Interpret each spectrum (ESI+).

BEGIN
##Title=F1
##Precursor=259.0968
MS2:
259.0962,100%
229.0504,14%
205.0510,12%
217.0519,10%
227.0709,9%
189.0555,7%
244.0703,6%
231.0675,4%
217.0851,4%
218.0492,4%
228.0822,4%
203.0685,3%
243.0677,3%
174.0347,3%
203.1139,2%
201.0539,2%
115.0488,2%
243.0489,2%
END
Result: Likely formula C15H14O4 ([M+H]+, ion C15H15O4+). Retention 3.2 min.

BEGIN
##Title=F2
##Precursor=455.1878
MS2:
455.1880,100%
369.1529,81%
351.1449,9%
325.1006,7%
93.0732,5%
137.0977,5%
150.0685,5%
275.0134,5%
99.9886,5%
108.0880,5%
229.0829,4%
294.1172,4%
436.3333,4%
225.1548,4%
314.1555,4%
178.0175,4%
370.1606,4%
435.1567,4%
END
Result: Likely formula C20H32O10 ([M+Na]+, ion C20H32NaO10+). This scan alone may not settle the call. Retention 3.1 min.
Annotated peaks: 455.1880 = C20H32NaO10+ precursor; 351.1449 = C18H23O7+; 229.0829 = C12H14NaO3+

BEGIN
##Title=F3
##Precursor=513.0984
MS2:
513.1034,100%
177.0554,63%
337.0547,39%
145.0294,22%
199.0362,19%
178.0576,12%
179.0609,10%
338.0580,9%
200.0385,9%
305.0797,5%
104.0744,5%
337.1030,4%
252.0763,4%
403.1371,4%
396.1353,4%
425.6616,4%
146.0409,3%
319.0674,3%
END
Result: Tentative composition C23H22NaO12+. Retention 3.4 min.
Annotated peaks: 513.1034 = C23H22NaO12+ precursor; 337.1030 = C18H18NaO5+; 319.0674 = C12H15O10+; 199.0362 = C10H8NaO3+; 177.0554 = C10H9O3+; 145.0294 = C9H5O2+

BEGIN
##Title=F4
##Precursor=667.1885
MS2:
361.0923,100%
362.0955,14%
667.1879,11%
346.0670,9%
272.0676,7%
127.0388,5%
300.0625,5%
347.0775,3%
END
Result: [M+H]+ of C30H34O17; a weak lead is COc1cc(-c2cc(=O)c3c(O)c(OC)c(O)c(OC)c3o2)ccc1OC1OC(COC(=O)CC(C)(O)CC(=O)O)C(O)C(O)C1O or something close to it. Likely class: Flavonoids. Retention 3.6 min.
Ranked candidates for C30H34O17 [M+H]+: COc1cc(-c2cc(=O)c3c(O)c(OC)c(OC4OC(COC(=O)CC(C)(O)CC(=O)O)C(O)C(O)C4O)c(OC)c3o2)ccc1O, p=0.13; COc1cc(-c2cc(=O)c3c(O)c(OC)c(O)c(OC)c3o2)ccc1OC1OC(COC(=O)CC(C)(O)CC(=O)O)C(O)C(O)C1O, p=0.09; COc1cc(-c2cc(=O)c3c(O)c(OC)c(OC4OC(COC(=O)CC(C)(O)CC(=O)O)C(O)C(O)C4O)cc3o2)cc(OC)c1O (in silico), p=0.07; not listed, p=0.71
Annotated peaks: 667.1879 = C30H35O17+ precursor; 361.0923 = C18H17O8+; 127.0388 = C6H7O3+

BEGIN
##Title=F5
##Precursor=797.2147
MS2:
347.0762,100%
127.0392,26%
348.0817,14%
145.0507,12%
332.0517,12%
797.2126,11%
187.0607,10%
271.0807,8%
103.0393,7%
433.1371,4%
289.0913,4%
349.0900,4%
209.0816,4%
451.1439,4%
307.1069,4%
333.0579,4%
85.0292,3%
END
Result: Likely formula C35H40O21 ([M+H]+, ion C35H41O21+). Retention 3.3 min.
Annotated peaks: 797.2126 = C35H41O21+ precursor; 433.1371 = C18H25O12+; 349.0900 = C17H17O8+; 347.0762 = C17H15O8+; 289.0913 = C12H17O8+; 271.0807 = C12H15O7+; 187.0607 = C8H11O5+; 145.0507 = C6H9O4+; 127.0392 = C6H7O3+; 103.0393 = C4H7O3+

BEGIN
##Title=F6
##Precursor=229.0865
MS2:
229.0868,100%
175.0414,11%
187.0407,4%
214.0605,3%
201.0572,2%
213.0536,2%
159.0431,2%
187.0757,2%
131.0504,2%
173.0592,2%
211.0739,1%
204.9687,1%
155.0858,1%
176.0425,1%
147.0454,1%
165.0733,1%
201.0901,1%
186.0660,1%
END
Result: The ion is C14H13O3+. This scan alone may not settle the call. Retention 3.7 min.

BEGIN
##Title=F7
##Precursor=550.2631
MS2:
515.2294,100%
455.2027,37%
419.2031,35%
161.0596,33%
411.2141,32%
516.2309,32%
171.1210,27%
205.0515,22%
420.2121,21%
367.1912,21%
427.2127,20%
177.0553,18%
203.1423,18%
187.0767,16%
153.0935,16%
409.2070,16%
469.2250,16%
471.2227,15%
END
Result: Tentative composition C28H40NO10+. Retention 3.5 min.
Annotated peaks: 515.2294 = C28H35O9+; 471.2227 = C23H35O10+; 469.2250 = C27H33O7+; 455.2027 = C26H31O7+; 427.2127 = C25H31O6+; 419.2031 = C23H31O7+; 411.2141 = C25H31O5+; 409.2070 = C18H33O10+; 367.1912 = C23H27O4+; 203.1423 = C14H19O+; 187.0767 = C12H11O2+; 177.0553 = C10H9O3+; 161.0596 = C10H9O2+

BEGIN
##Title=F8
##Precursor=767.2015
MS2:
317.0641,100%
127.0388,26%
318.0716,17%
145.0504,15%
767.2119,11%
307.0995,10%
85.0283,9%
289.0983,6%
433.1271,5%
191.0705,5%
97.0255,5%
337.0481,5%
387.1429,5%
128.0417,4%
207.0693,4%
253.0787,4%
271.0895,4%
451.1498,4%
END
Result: Likely formula C34H38O20 ([M+H]+, ion C34H39O20+). Retention 3.3 min.
Ranked candidates for C34H38O20 [M+H]+: COc1cc(-c2oc3cc(O)cc(O)c3c(=O)c2OC2OC(COC(=O)CC(C)(O)CC(=O)O)C(O)C(O)C2OC2OC(C)C(=O)C(O)C2O)ccc1O (in silico), p=0.11; not listed, p=0.89
Annotated peaks: 433.1271 = C25H21O7+; 387.1429 = C21H23O7+; 317.0641 = C16H13O7+; 307.0995 = C12H19O9+; 289.0983 = C23H13+; 191.0705 = C11H11O3+; 145.0504 = C6H9O4+; 127.0388 = C6H7O3+; 85.0283 = C4H5O2+

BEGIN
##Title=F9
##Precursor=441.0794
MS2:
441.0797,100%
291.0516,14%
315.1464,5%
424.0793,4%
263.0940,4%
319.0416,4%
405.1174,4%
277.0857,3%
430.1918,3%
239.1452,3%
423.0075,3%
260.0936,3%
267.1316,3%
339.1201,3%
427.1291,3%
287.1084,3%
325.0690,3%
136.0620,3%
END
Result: Tentative composition C20H18NaO10+. This scan alone may not settle the call. Retention 3.6 min.

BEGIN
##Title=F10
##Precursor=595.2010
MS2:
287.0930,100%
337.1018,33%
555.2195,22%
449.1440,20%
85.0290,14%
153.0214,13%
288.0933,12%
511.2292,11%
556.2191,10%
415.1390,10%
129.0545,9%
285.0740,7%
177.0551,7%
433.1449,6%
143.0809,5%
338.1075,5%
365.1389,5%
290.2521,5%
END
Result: Likely formula C28H34O14 ([M+H]+, ion C28H35O14+). Likely class: Flavonoids. Retention 3.5 min.
Annotated peaks: 449.1440 = C22H25O10+; 433.1449 = C22H25O9+; 415.1390 = C22H23O8+; 365.1389 = C22H21O5+; 287.0930 = C16H15O5+; 285.0740 = C16H13O5+; 177.0551 = C10H9O3+; 129.0545 = C6H9O3+; 85.0290 = C4H5O2+

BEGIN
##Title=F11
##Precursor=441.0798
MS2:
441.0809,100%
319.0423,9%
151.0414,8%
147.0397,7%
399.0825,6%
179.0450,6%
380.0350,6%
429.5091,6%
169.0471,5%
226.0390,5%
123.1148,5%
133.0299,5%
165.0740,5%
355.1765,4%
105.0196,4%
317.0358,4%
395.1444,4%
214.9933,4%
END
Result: Tentative composition C20H18NaO10+. This ion alone may not settle the call. Retention 3.3 min.

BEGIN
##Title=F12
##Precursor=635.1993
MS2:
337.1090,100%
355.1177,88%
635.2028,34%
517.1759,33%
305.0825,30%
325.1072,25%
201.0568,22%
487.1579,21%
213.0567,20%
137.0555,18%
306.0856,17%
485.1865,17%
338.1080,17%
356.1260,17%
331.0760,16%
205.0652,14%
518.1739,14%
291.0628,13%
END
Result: Tentative composition C30H35O15+. Retention 3.5 min.
Annotated peaks: 635.2028 = C30H35O15+ precursor; 487.1579 = C25H27O10+; 355.1177 = C20H19O6+; 337.1090 = C20H17O5+; 325.1072 = C19H17O5+; 305.0825 = C19H13O4+; 291.0628 = C18H11O4+; 205.0652 = C15H9O+

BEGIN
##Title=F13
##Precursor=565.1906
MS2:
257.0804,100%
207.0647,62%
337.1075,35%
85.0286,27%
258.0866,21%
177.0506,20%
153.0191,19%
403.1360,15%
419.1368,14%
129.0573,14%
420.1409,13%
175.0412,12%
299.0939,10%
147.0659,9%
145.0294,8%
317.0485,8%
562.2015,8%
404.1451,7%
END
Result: [M+H]+ of C27H32O13; a weak lead is Pinocembrin 7-rhamnosylglucoside, CC1OC(OC2C(Oc3cc(O)c4c(c3)OC(c3ccccc3)CC4=O)OC(CO)C(O)C2O)C(O)C(O)C1O or something close to it. Retention 3.4 min.
Ranked candidates for C27H32O13 [M+H]+: Pinocembrin 7-rhamnosylglucoside, CC1OC(OC2C(Oc3cc(O)c4c(c3)OC(c3ccccc3)CC4=O)OC(CO)C(O)C2O)C(O)C(O)C1O, p=0.31; CC1OC(OCC2OC(Oc3cc(O)c4c(c3)OC(c3ccccc3)CC4=O)C(O)C(O)C2O)C(O)C(O)C1O, p=0.25; CC1OC(OC2C(O)C(CO)OC(Oc3cc(O)c4c(c3)OC(c3ccccc3)CC4=O)C2O)C(O)C(O)C1O, p=0.09; not listed, p=0.35
Annotated peaks: 419.1368 = C21H23O9+; 403.1360 = C21H23O8+; 337.1075 = C20H17O5+; 317.0485 = C12H13O10+; 257.0804 = C15H13O4+; 207.0647 = C11H11O4+; 153.0191 = C7H5O4+; 147.0659 = C6H11O4+; 145.0294 = C9H5O2+; 85.0286 = C4H5O2+

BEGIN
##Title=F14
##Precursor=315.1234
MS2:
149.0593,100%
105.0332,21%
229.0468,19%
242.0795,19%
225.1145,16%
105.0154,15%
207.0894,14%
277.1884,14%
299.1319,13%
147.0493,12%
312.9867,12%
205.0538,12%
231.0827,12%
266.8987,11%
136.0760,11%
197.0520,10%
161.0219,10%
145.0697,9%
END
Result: [M+H]+ of C18H18O5; a weak lead is Diethylene glycol dibenzoate, O=C(OCCOCCOC(=O)c1ccccc1)c1ccccc1 or something close to it. Some main peaks are unassigned, so the spectrum may be mixed. Retention 3.8 min.

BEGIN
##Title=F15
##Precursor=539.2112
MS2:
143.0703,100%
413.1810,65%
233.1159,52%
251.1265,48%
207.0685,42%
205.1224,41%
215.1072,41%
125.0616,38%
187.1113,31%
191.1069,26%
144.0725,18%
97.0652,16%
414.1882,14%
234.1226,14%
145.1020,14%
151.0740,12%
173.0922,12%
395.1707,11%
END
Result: Tentative composition C26H35O12+. Retention 3.2 min.
Annotated peaks: 413.1810 = C20H29O9+; 395.1707 = C20H27O8+; 251.1265 = C14H19O4+; 233.1159 = C14H17O3+; 215.1072 = C14H15O2+; 205.1224 = C13H17O2+; 191.1069 = C12H15O2+; 187.1113 = C13H15O+; 151.0740 = C9H11O2+; 145.1020 = C11H13+; 143.0703 = C7H11O3+; 97.0652 = C6H9O+

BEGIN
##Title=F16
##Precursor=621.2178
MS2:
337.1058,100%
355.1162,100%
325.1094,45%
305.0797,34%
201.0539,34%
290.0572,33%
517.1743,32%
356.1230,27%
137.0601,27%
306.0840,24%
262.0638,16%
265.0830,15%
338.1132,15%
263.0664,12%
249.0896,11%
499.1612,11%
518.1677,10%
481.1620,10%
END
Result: [M+H]+ of C30H36O14; a weak lead is COc1cc(C2Oc3c(OC)cc(C=CC(=O)OCC4OC(OC(C)(C)C(=O)O)C(O)C(O)C4O)cc3C2CO)ccc1O or something close to it. Likely class: 2-arylbenzofuran flavonoids. Retention 3.5 min.
Ranked candidates for C30H36O14 [M+H]+: COc1cc(C2Oc3c(OC)cc(C=CC(=O)OCC4OC(OC(C)(C)C(=O)O)C(O)C(O)C4O)cc3C2CO)ccc1O, p=0.55; not listed, p=0.45
Annotated peaks: 517.1743 = C26H29O11+; 499.1612 = C26H27O10+; 355.1162 = C20H19O6+; 337.1058 = C20H17O5+; 325.1094 = C19H17O5+; 305.0797 = C19H13O4+; 249.0896 = C17H13O2+; 201.0539 = C12H9O3+; 137.0601 = C8H9O2+

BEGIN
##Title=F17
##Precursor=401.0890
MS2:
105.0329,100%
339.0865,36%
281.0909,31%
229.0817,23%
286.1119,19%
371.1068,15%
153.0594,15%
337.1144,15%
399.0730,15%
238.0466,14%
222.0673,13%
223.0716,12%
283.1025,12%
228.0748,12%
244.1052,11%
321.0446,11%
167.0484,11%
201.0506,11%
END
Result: Tentative composition C20H17O9+. This ion alone may not settle the call. Some main peaks are unassigned, so the spectrum may be mixed. Retention 3.8 min.

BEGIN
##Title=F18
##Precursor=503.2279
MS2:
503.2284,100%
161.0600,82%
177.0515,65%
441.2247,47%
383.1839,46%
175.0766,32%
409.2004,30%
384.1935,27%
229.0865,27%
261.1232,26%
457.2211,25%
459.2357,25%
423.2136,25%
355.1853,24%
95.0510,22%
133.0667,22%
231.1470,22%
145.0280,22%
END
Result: Likely formula C27H34O9 ([M+H]+, ion C27H35O9+). This scan alone may not settle the call. Retention 3.4 min.
Annotated peaks: 503.2284 = C27H35O9+ precursor; 459.2357 = C26H35O7+; 457.2211 = C26H33O7+; 441.2247 = C26H33O6+; 423.2136 = C26H31O5+; 409.2004 = C25H29O5+; 383.1839 = C23H27O5+; 229.0865 = C14H13O3+; 175.0766 = C11H11O2+; 161.0600 = C10H9O2+; 145.0280 = C9H5O2+

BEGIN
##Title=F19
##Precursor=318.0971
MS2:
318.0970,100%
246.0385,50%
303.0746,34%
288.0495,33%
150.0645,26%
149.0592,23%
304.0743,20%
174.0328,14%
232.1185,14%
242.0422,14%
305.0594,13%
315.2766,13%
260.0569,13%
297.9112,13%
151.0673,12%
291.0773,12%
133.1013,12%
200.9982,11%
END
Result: Tentative composition C16H16NO6+. This scan alone may not settle the call. Retention 3.7 min.

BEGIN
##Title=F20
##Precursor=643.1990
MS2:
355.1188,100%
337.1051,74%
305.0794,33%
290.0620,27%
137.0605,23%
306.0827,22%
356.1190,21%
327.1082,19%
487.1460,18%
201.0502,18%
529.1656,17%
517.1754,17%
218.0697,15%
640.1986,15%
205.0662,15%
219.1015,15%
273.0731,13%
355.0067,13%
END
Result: [M+Na]+ of C30H36O14; a weak lead is COc1cc(C2Oc3c(OC)cc(C=CC(=O)OCC4OC(OC(C)(C)C(=O)O)C(O)C(O)C4O)cc3C2CO)ccc1O or something close to it. This scan alone may not settle the call. Retention 3.4 min.
Ranked candidates for C30H36O14 [M+Na]+: COc1cc(C2Oc3c(OC)cc(C=CC(=O)OCC4OC(OC(C)(C)C(=O)O)C(O)C(O)C4O)cc3C2CO)ccc1O, p=0.59; not listed, p=0.41
Annotated peaks: 487.1460 = C21H27O13+; 327.1082 = C15H19O8+; 219.1015 = C13H15O3+; 201.0502 = C10H10NaO3+; 137.0605 = C8H9O2+

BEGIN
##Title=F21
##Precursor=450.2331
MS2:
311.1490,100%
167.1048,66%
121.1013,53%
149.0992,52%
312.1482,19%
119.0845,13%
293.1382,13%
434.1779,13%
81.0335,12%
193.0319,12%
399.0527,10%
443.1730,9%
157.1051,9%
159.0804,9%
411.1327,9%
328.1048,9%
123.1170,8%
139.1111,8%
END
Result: The ion is C20H36NO10+. This scan alone may not settle the call. Some main peaks are unassigned, so the spectrum may be mixed. Retention 3.1 min.

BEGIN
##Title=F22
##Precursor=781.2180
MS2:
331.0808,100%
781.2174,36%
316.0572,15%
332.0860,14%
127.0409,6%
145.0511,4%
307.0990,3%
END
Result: Tentative composition C35H41O20+. Retention 3.8 min.
Annotated peaks: 781.2174 = C35H41O20+ precursor; 331.0808 = C17H15O7+

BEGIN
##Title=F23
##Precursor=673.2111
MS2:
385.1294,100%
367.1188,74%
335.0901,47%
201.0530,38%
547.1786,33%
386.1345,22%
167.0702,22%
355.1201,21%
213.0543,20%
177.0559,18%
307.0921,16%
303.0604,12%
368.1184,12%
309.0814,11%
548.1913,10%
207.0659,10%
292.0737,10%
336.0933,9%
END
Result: Tentative composition C33H37O15+. Retention 3.3 min.
Annotated peaks: 547.1786 = C27H31O12+; 385.1294 = C21H21O7+; 367.1188 = C21H19O6+; 335.0901 = C20H15O5+; 309.0814 = C11H17O10+; 213.0543 = C13H9O3+; 207.0659 = C11H11O4+; 201.0530 = C12H9O3+; 177.0559 = C10H9O3+; 167.0702 = C9H11O3+

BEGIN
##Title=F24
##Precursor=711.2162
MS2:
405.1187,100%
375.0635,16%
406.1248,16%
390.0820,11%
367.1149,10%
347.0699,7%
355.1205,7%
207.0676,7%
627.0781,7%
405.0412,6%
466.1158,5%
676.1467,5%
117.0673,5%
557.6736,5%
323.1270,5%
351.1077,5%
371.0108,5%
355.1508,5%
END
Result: Likely formula C32H38O18 ([M+H]+, ion C32H39O18+). This scan alone may not settle the call. Retention 3.7 min.
Annotated peaks: 405.1187 = C20H21O9+; 405.0412 = C18H13O11+; 371.0108 = C10H11O15+; 367.1149 = C21H19O6+; 355.1508 = C21H23O5+; 355.1205 = C13H23O11+; 351.1077 = C17H19O8+; 323.1270 = C20H19O4+

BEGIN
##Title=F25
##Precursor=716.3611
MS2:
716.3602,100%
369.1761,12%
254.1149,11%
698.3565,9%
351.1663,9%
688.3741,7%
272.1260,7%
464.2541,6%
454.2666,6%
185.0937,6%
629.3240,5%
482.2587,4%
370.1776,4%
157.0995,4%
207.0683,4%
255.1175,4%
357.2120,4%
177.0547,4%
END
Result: Formula candidates: C38H54NO12+, score 0.09. Retention 3.6 min.

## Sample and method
Organism or sample type: Citrus sinensis
Instrument: maXis 4G
Preparation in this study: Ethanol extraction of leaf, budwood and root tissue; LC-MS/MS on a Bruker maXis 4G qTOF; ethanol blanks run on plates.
Run details: disease rating: 4.5; setting: orchard grove; material: Budwood; extract: ethanol; health: Sick; genotype: rootstock Swingle; strain: Valencia scion
Title: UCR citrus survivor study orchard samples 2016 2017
